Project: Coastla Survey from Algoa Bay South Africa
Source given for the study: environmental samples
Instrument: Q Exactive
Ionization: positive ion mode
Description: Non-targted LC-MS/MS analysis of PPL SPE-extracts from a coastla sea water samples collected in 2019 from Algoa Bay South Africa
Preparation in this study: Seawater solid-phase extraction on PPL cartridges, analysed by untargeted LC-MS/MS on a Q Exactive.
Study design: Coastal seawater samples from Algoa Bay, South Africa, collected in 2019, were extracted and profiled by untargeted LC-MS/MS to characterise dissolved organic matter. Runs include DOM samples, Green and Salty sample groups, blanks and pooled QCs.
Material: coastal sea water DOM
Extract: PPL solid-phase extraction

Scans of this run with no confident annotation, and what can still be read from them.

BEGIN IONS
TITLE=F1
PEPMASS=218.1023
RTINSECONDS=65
176.9718 100
126.0551 89 C6H8NO2+ (C3H8O3 lost)
128.9509 67
99.0445 65 C5H7O2+
168.0655 59 C8H10NO3+ (CH6O2 lost)
138.0549 55 C7H8NO2+ (C2H8O3 lost)
84.0450 49 C4H6NO+
140.0705 38 C7H10NO2+ (C2H6O3 lost)
98.0605 26 C5H8NO+
146.9613 26
150.0550 20 C8H8NO2+ (CH8O3 lost)
194.9824 20
158.0810 19 C7H12NO3+ (C2H4O2 lost)
144.9582 15
END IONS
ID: Composition C9H16NO5+; not identified further.

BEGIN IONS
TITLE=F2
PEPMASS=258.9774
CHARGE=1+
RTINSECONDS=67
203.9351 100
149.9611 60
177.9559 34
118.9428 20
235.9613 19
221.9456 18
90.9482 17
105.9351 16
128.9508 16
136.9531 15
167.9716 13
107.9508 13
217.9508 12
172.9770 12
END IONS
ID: Reads as inorganic or metal-containing ion.

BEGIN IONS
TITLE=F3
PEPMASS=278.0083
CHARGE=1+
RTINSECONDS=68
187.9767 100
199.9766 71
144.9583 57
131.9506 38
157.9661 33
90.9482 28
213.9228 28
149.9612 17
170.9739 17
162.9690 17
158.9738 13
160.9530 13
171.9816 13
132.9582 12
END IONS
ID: Reads as inorganic or metal-containing ion.
